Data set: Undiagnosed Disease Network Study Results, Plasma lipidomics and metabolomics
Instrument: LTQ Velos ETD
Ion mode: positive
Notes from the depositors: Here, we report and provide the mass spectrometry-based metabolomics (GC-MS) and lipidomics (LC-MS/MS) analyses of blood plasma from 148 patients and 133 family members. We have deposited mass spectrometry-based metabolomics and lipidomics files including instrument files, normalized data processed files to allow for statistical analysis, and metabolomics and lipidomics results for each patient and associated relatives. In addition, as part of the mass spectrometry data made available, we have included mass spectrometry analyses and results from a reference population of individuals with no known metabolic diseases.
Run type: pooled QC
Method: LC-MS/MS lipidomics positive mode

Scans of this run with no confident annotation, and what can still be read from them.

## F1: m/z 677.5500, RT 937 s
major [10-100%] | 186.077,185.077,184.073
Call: Ion formula probably C37H76N2O6P+. The selected precursor is its M+2 isotope peak. Confidence 0.53.

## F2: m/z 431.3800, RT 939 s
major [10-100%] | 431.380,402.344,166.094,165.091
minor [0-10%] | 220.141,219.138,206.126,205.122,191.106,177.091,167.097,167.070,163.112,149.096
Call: By mass alone: 167.070 C9H11O3+, 165.091 C10H13O2+, 163.112 C11H15O+, 149.096 C10H13O+.

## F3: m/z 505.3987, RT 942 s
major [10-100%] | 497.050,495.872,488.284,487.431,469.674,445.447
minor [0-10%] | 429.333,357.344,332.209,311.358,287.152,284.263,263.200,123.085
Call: Ion formula probably C30H53N2O4+. A better scan would help confirm this. Some main peaks are unassigned, so the spectrum may be mixed.

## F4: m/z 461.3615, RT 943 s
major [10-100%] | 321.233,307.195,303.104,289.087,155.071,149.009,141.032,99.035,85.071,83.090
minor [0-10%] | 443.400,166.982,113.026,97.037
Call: Composition C29H49O4+; not identified further. A better scan would help confirm this. Some main peaks are unassigned, so the spectrum may be mixed.

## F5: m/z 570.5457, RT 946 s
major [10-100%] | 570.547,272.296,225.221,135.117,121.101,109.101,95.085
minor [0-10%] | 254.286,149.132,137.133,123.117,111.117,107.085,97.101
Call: By mass alone: 149.132 C11H17+, 137.133 C10H17+, 135.117 C10H15+, 123.117 C9H15+, 121.101 C9H13+, 111.117 C8H15+, 109.101 C8H13+, 107.085 C8H11+, 97.101 C7H13+, 95.085 C7H11+.

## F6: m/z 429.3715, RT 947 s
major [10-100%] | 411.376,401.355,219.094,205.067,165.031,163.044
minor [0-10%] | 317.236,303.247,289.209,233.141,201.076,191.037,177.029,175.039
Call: Ion formula probably C29H49O2+. A better scan would help confirm this. Some main peaks are unassigned, so the spectrum may be mixed.

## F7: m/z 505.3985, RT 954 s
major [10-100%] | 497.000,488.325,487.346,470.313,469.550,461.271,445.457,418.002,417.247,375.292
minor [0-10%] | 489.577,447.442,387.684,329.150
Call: Ion formula probably C30H53N2O4+. A better scan would help confirm this. Some main peaks are unassigned, so the spectrum may be mixed.

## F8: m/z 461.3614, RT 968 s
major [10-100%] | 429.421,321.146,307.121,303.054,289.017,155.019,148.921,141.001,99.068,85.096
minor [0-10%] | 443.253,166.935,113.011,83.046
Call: Ion formula probably C29H49O4+. A better scan would help confirm this. Some main peaks are unassigned, so the spectrum may be mixed.

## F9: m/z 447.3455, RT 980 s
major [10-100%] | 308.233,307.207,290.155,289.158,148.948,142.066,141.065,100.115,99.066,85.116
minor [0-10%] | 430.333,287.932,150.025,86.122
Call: Ion formula probably C28H47O4+. A better scan would help confirm this. Some main peaks are unassigned, so the spectrum may be mixed.

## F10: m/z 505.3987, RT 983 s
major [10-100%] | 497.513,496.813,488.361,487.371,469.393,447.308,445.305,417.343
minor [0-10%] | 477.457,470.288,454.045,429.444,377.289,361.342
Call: Ion formula probably C30H53N2O4+. A better scan would help confirm this. Some main peaks are unassigned, so the spectrum may be mixed.

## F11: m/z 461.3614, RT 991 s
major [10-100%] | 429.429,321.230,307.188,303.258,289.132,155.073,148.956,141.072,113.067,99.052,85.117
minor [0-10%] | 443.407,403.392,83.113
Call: Ion formula probably C29H49O4+. A better scan would help confirm this. Some main peaks are unassigned, so the spectrum may be mixed.

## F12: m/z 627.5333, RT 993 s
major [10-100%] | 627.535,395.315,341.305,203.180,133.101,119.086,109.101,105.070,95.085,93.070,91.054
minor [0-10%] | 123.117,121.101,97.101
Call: Ion formula probably C41H71O4+.
Annotated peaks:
- 627.535 precursor
- 395.315 C24H43O4+
- 341.305 C21H41O3+
- 203.180 C15H23+
- 133.101 C10H13+
- 123.117 C9H15+
- 121.101 C9H13+
- 119.086 C9H11+
- 109.101 C8H13+
- 105.070 C8H9+
- 97.101 C7H13+
- 95.085 C7H11+
- 93.070 C7H9+
- 91.054 C7H7+

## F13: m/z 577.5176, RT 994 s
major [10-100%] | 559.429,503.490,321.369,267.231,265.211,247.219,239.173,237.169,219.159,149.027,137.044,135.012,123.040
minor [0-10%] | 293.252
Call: Ion formula probably C37H69O4+. Some main peaks are unassigned, so the spectrum may be mixed.

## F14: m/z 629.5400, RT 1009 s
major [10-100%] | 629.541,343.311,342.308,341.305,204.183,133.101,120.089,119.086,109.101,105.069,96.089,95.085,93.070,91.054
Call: By mass alone: 133.101 C10H13+, 119.086 C9H11+, 109.101 C8H13+, 105.069 C8H9+, 95.085 C7H11+, 93.070 C7H9+, 91.054 C7H7+.

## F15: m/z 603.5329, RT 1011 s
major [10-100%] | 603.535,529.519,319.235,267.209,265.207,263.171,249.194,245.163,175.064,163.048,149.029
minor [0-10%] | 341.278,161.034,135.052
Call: Composition C39H71O4+; not identified further. A better scan would help confirm this. Some main peaks are unassigned, so the spectrum may be mixed.

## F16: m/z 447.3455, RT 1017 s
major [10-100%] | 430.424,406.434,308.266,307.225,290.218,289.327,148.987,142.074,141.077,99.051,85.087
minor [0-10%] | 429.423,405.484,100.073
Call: Ion formula probably C28H47O4+. Some main peaks are unassigned, so the spectrum may be mixed.

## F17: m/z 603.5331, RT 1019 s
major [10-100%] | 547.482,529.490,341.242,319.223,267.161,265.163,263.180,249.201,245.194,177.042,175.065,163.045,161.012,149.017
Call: Composition C39H71O4+; not identified further. A better scan would help confirm this.

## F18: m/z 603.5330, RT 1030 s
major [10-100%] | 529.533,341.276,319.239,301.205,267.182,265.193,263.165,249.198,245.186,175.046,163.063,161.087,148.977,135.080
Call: Ion formula probably C39H71O4+. A better scan would help confirm this.

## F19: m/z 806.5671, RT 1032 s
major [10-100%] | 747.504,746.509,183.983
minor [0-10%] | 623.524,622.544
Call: Ion formula probably C46H81NO8P+. A better scan would help confirm this. Some main peaks are unassigned, so the spectrum may be mixed.

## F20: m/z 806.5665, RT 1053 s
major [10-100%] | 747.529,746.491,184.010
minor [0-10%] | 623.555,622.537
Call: Ion formula probably C46H81NO8P+. A better scan would help confirm this.

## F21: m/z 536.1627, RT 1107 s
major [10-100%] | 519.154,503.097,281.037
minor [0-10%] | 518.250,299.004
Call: Reads as siloxane background ion. A better scan would help confirm this. Confidence 0.93.

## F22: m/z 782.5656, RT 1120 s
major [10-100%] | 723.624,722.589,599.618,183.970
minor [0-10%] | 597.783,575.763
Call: Ion formula probably C42H82NNaO8P+. A better scan would help confirm this. Some main peaks are unassigned, so the spectrum may be mixed.

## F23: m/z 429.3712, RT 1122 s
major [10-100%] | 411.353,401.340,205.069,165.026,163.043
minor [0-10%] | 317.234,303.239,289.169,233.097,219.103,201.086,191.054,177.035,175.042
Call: Composition C29H49O2+; not identified further. A better scan would help confirm this. Some main peaks are unassigned, so the spectrum may be mixed.

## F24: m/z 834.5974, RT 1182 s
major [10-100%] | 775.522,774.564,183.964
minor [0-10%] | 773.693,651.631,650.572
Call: Ion formula probably C48H85NO8P+. A better scan would help confirm this. Confidence 0.69.
Annotated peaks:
- 650.572 C40H76NO5+
- 183.964 C2H3NO7P+

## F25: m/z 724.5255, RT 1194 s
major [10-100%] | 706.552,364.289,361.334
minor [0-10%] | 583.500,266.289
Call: Probably PE 36:3, C41H76NO8P, as [M+H-H2O]+. A better scan would help confirm this. Confidence 0.73.
Annotated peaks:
- 361.334 C24H43NO+•

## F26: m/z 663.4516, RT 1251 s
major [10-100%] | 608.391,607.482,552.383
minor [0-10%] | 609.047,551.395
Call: Composition C42H64O4P+; not identified further. A better scan would help confirm this. Some main peaks are unassigned, so the spectrum may be mixed.

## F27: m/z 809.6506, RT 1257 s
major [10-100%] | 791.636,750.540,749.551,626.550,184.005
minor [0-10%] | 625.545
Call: Ion formula probably C47H90N2O6P+. A better scan would help confirm this.

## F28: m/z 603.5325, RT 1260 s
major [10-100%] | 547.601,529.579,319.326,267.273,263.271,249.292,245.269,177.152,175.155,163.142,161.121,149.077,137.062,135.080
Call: Ion formula probably C39H71O4+. A better scan would help confirm this. Some main peaks are unassigned, so the spectrum may be mixed.

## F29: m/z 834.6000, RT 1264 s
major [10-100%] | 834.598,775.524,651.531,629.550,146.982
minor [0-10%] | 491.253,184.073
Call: Ion formula probably C46H86NNaO8P+. Confidence 0.59.
Annotated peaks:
- 834.598 precursor
- 775.524 C43H77NaO8P+ (C3H9N lost)
- 629.550 C41H73O4+
- 146.982 C2H5NaO4P+
